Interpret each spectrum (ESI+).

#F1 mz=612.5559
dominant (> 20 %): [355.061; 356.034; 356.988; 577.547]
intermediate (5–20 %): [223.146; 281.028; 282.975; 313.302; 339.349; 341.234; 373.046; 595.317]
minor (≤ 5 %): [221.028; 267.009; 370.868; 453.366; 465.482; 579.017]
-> Best ion formula, uncertain: C37H74NO5+. This scan alone may not settle the call. Some main peaks are unassigned, so the spectrum may be mixed. Observed at 8.1 min.

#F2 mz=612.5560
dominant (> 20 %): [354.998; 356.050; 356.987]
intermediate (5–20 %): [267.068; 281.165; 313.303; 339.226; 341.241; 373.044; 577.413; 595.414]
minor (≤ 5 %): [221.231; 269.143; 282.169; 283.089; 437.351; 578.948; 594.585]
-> Best ion formula, uncertain: C37H74NO5+. This scan alone may not settle the call. Some main peaks are unassigned, so the spectrum may be mixed. Observed at 2.5 min.

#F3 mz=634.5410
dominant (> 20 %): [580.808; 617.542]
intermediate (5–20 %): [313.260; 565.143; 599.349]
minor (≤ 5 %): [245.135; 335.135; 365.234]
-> Best ion formula, uncertain: C37H73NNaO5+. This ion alone may not settle the call. Some main peaks are unassigned, so the spectrum may be mixed. Observed at 1.0 min.

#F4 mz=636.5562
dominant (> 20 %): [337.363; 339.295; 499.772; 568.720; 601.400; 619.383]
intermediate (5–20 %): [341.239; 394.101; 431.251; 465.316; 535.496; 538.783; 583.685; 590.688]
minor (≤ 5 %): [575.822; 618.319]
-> Best ion formula, uncertain: C39H74NO5+. Some main peaks are unassigned, so the spectrum may be mixed. Observed at 8.1 min.

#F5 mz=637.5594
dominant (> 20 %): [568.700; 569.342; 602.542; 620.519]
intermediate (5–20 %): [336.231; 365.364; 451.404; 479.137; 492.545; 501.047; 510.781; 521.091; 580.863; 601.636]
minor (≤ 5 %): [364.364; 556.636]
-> Reads as inorganic or metal-containing ion. Observed at 6.5 min.

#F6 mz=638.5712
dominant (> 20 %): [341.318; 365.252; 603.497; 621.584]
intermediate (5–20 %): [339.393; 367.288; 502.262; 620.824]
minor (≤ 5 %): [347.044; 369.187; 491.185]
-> Best ion formula, uncertain: C39H76NO5+. Observed at 6.3 min.

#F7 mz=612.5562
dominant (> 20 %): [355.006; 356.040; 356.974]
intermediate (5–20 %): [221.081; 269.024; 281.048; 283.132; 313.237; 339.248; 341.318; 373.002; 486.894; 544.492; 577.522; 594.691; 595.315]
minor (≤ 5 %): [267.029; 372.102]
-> Best ion formula, uncertain: C37H74NO5+. Some main peaks are unassigned, so the spectrum may be mixed. Observed at 4.8 min.

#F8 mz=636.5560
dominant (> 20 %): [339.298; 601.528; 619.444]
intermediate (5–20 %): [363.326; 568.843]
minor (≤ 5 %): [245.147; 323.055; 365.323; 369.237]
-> Best ion formula, uncertain: C39H74NO5+. Some main peaks are unassigned, so the spectrum may be mixed. Observed at 0.1 min.

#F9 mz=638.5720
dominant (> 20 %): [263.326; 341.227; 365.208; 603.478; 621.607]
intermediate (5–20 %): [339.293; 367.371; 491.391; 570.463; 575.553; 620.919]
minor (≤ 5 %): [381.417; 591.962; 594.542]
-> Best ion formula, uncertain: C39H76NO5+. This scan alone may not settle the call. Some main peaks are unassigned, so the spectrum may be mixed. Observed at 0.2 min.

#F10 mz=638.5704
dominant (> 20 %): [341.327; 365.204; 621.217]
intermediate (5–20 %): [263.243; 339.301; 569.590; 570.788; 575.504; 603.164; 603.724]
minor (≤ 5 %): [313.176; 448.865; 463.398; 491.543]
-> Best ion formula, uncertain: C39H76NO5+. This scan alone may not settle the call. Some main peaks are unassigned, so the spectrum may be mixed. Observed at 5.1 min.

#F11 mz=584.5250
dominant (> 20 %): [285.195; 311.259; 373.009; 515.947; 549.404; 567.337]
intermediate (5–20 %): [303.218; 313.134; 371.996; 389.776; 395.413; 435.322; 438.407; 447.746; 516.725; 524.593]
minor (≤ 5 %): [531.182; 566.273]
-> Best ion formula, uncertain: C35H70NO5+. Some main peaks are unassigned, so the spectrum may be mixed. Observed at 6.0 min.

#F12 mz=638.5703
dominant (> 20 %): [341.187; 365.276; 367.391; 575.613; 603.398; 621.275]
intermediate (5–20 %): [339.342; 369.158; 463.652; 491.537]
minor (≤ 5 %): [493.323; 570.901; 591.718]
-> Best ion formula, uncertain: C39H76NO5+. Some main peaks are unassigned, so the spectrum may be mixed. Observed at 1.6 min.

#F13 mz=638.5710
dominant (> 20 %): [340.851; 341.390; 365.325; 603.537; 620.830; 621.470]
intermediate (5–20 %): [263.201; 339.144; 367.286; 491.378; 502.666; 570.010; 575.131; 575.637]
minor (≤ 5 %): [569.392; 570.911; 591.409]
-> Best ion formula, uncertain: C39H76NO5+. Some main peaks are unassigned, so the spectrum may be mixed. Observed at 3.8 min.

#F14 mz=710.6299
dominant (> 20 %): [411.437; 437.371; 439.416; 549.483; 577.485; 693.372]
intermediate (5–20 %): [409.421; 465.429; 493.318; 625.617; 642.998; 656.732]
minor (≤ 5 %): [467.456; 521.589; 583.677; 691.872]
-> Best ion formula, uncertain: C43H84NO6+. Observed at 7.1 min.

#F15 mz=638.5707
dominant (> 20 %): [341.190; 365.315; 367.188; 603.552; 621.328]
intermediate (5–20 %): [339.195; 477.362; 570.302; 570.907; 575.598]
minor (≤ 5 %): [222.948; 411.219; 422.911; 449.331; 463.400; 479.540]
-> Best ion formula, uncertain: C39H76NO5+. This scan alone may not settle the call. Observed at 2.7 min.

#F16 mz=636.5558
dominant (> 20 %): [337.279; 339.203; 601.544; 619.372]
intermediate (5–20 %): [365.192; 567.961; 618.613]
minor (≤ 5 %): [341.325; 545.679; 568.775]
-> Best ion formula, uncertain: C39H74NO5+. Observed at 2.5 min.

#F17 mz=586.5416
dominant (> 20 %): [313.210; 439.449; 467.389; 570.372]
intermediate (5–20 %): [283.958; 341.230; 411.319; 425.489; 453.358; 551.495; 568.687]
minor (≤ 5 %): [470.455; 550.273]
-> Best ion formula, uncertain: C35H72NO5+. Some main peaks are unassigned, so the spectrum may be mixed. Observed at 0.6 min.

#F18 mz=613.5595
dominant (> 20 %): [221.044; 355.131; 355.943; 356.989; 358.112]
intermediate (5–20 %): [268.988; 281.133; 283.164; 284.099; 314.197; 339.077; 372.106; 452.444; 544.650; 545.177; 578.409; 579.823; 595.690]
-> Best ion formula, uncertain: C37H74NO5+. The selected precursor is its M+1 isotope peak. Observed at 2.8 min.

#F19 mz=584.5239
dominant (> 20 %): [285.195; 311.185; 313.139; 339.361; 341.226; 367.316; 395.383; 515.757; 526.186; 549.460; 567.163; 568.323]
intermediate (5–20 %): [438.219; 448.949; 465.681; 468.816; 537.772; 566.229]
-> Best ion formula, uncertain: C35H70NO5+. Some main peaks are unassigned, so the spectrum may be mixed. Observed at 2.9 min.

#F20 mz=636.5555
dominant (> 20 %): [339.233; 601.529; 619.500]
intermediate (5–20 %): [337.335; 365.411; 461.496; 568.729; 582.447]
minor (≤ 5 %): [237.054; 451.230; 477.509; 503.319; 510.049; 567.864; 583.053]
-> Best ion formula, uncertain: C39H74NO5+. This scan alone may not settle the call. Some main peaks are unassigned, so the spectrum may be mixed. Observed at 3.7 min.

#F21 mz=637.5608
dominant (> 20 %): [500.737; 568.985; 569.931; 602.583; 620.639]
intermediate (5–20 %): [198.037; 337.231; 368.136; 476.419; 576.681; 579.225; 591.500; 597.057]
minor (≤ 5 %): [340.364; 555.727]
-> Reads as inorganic or metal-containing ion. Observed at 7.9 min.

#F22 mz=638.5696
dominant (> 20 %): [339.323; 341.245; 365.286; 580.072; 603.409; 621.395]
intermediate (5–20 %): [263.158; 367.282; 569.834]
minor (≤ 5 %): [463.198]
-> Best ion formula, uncertain: C39H76NO5+. Observed at 7.2 min.
Assigned peaks: 367.282 = C22H39O4+; 341.245 = C23H33O2+; 339.323 = C22H43O2+

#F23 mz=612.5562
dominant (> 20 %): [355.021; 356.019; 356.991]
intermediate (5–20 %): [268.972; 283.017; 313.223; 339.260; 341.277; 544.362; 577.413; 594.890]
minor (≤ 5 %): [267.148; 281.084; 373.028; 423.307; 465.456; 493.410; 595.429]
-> Best ion formula, uncertain: C37H74NO5+. This scan alone may not settle the call. Some main peaks are unassigned, so the spectrum may be mixed. Observed at 3.7 min.

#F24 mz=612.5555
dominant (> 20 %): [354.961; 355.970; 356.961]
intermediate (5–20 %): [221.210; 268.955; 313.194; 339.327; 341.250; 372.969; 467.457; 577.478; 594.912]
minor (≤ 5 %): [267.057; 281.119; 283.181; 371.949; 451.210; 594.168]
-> Best ion formula, uncertain: C37H74NO5+. This scan alone may not settle the call. Some main peaks are unassigned, so the spectrum may be mixed. Observed at 1.4 min.

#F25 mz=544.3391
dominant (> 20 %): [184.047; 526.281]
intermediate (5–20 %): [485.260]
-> Best ion formula, uncertain: C28H51NO7P+. This scan alone may not settle the call. Some main peaks are unassigned, so the spectrum may be mixed. Observed at 3.9 min.

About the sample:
Organism: Mus musculus
Instrument: LTQ-FT Thermo Scientific
Preparation in this study: Lipid droplets isolated from mouse liver, lipids extracted, diluted 1:50 for TG and 1:3 for phospholipids; reverse-phase C18 UHPLC (Hypersil GOLD) with positive ESI on LTQ-FT Ultra.
Treatment: fed high-fat diet
Genotype: wild type
Material: hepatocyte lipid droplets
Method: TG positive mode LC-MS, LTQ ion trap
Project: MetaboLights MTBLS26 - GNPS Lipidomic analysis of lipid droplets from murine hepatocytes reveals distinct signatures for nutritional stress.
Keywords: murine
MassIVE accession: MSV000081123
